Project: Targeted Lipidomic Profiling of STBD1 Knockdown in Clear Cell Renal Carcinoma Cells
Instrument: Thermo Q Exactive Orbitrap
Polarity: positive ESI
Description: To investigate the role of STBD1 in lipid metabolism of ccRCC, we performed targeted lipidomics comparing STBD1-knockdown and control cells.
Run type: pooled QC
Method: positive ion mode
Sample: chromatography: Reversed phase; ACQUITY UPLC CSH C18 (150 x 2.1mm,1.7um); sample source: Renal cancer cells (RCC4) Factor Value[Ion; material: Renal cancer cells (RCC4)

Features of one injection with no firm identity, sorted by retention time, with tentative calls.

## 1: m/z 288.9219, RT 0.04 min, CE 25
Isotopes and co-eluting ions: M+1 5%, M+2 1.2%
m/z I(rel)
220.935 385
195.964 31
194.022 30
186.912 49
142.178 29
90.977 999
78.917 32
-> Likely inorganic or metal-containing ion. (p = 0.80)

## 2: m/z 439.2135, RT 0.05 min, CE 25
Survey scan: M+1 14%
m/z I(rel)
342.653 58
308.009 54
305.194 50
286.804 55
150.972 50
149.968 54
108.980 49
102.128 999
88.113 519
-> By mass alone: 102.128 C6H16N+, 88.113 C5H14N+.

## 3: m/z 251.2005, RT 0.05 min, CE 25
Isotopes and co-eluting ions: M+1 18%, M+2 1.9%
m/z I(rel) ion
251.201 999 C16H27O2+ (precursor)
241.987 868
233.190 202
223.977 244
215.180 217 C16H23+ loss of 2 H2O
167.143 105 C11H19O+ loss of C5H8O
159.117 119
147.116 164
135.080 161 C9H11O+
133.101 180 C10H13+
131.086 100 C10H11+
127.112 94 C8H15O+
121.101 302 C9H13+
119.086 148 C9H11+
113.096 159 C7H13O+
109.102 234 C8H13+
107.086 155 C8H11+
97.065 178 C6H9O+
95.086 152 C7H11+
93.070 141 C7H9+
81.071 168 C6H9+
79.055 102 C6H7+
-> Composition C16H27O2+; not identified further. (p = 0.91)

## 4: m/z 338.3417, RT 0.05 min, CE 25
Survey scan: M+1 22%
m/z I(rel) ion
338.342 950 C22H44NO+ (precursor)
321.315 329
303.305 329 C22H39+ loss of H2O + NH3
163.148 200 C12H19+
137.163 166
111.117 229 C8H15+
109.102 157 C8H13+
97.102 376 C7H13+
97.073 142
94.113 150
88.113 999 C5H14N+
83.086 197 C6H11+
-> Likely the lipid FA 22:1 amide (C22H43NO, [M+H]+). (p = 0.79)

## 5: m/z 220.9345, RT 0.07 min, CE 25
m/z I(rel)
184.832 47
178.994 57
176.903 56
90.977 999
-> Likely inorganic or metal-containing ion. (p = 0.65)

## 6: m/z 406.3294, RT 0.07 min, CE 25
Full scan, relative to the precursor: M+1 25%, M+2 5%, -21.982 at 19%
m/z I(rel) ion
406.330 999 C23H45NNaO3+ (precursor)
360.324 888 C22H43NNaO+ loss of CH2O2
345.844 110
109.011 105
108.138 94
99.045 88 C5H7O2+
-> Best ion formula, uncertain: C23H45NNaO3+. (p = 0.77).
Candidates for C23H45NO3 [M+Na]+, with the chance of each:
- Serinolamide A, CCCCCCCCCCCCCC=CCCC(=O)N(C)C(CO)COC, p=26%
- something else, p=74%

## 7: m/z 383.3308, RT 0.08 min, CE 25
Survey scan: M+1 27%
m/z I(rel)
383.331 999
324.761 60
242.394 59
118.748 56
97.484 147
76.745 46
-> Best ion formula, uncertain: C27H43O+. A better scan would help confirm this.

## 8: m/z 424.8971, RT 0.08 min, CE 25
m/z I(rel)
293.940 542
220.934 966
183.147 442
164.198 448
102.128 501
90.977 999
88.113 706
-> Likely inorganic or metal-containing ion. (p = 0.80) The spectrum may be mixed.

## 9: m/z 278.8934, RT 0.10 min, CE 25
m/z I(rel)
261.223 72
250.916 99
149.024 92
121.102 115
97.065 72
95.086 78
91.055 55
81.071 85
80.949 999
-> Likely inorganic or metal-containing ion. A better scan would help confirm this. (p = 0.78) The spectrum may be mixed.

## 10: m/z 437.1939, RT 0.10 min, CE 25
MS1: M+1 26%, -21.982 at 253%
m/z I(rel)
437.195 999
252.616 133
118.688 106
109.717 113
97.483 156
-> Best ion formula, uncertain: C24H30NaO6+. This ion alone may not settle the call.

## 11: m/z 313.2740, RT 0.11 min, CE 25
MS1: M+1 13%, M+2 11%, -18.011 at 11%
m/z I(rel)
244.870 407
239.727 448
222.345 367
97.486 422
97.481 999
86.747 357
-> Best ion formula, uncertain: C19H37O3+. A better scan would help confirm this. Some main peaks are unassigned, so the spectrum may be mixed.

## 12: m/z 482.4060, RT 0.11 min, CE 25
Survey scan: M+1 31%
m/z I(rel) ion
382.826 412
283.176 798 C12H27O7+
239.155 383
133.086 999
130.872 301
89.060 883
-> [M+NH4]+ of C25H52O7; a weak lead is CCCCCCCCCCCCCOCCOCCOCCOCCOCCOCCO or something close to it. Likely class: Organooxygen compounds. (p = 0.51).
Candidates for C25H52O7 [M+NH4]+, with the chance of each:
- CCCCCCCCCCCCCOCCOCCOCCOCCOCCOCCO, p=30%
- something else, p=70%

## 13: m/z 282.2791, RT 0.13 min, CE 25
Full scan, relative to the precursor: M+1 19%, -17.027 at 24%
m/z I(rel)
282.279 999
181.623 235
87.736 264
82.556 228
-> Composition C18H36NO+; not identified further. A better scan would help confirm this.

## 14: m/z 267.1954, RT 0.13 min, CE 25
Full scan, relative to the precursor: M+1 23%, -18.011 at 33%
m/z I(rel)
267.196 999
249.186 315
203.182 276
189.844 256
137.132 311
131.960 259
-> Composition C16H27O3+; not identified further.

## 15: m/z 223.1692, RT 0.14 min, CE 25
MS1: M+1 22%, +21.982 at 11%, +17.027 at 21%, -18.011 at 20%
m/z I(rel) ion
223.170 999 C14H23O2+ (precursor)
212.244 484
205.159 874 C14H21O+ loss of H2O
164.931 730
147.832 408
105.070 647 C8H9+
79.018 453 C5H3O+
-> [M+H]+ of C14H22O2; best candidate, uncertain: 1-[2-(1-hydroxycyclohexyl)ethynyl]cyclohexan-1-ol, OC1(C#CC2(O)CCCCC2)CCCCC1. (p = 0.59).
Candidates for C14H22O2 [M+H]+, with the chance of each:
- 1-[2-(1-hydroxycyclohexyl)ethynyl]cyclohexan-1-ol, OC1(C#CC2(O)CCCCC2)CCCCC1, p=59%
- C=C1CC23CC(C)CC(O)C2(C)CCC1O3, p=5%
- something else, p=36%

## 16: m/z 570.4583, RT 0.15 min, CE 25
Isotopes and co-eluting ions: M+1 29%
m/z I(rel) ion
344.275 396
177.113 351 C8H17O4+
146.818 321
133.086 904 C6H13O3+
132.043 319
89.060 999 C4H9O2+
-> Ion C29H64NO9+, likely [M+NH4]+ of C29H60O9; structure open. Likely class: Organooxygen compounds. (p = 0.84).
Candidates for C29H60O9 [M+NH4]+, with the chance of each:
- CCCCCCCCCCCCCOCCOCCOCCOCCOCCOCCOCCOCCO, p=30%
- CCCCCCCCCCCC(C)OCCOCCOCCOCCOCCOCCOCCOCCO, p=5%
- CC(C)CCCCCCCCCCOCCOCCOCCOCCOCCOCCOCCOCCO, p=4%
- something else, p=61%

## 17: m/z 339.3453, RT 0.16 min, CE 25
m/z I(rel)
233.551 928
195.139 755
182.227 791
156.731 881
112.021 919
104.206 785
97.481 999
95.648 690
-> Composition C22H44NO+; not identified further. What was isolated is the M+1 isotope of that ion.

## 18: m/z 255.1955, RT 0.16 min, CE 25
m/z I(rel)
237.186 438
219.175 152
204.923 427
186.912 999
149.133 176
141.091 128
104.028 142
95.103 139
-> Best ion formula, uncertain: C15H27O3+. A better scan would help confirm this. Some main peaks are unassigned, so the spectrum may be mixed. The spectrum may be mixed.

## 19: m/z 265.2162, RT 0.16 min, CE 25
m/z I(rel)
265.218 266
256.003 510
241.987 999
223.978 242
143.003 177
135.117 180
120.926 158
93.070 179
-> Best ion formula, uncertain: C17H29O2+. This ion alone may not settle the call. Some main peaks are unassigned, so the spectrum may be mixed. The spectrum may be mixed.

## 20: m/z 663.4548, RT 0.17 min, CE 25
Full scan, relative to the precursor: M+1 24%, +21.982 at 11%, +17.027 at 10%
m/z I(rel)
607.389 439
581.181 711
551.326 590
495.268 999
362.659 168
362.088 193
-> Composition C42H64O4P+; not identified further. A better scan would help confirm this.

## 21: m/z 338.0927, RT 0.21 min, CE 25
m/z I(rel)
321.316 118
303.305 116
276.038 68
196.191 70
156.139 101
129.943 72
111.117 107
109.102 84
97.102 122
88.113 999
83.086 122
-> By mass alone: 156.139 C9H18NO+, 111.117 C8H15+, 109.102 C8H13+, 97.102 C7H13+, 88.113 C5H14N+, 83.086 C6H11+. The spectrum may be mixed.

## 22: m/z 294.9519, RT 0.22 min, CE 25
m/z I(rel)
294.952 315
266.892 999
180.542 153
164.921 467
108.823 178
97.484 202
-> Likely inorganic or metal-containing ion. A better scan would help confirm this. (p = 0.78) The spectrum may be mixed.
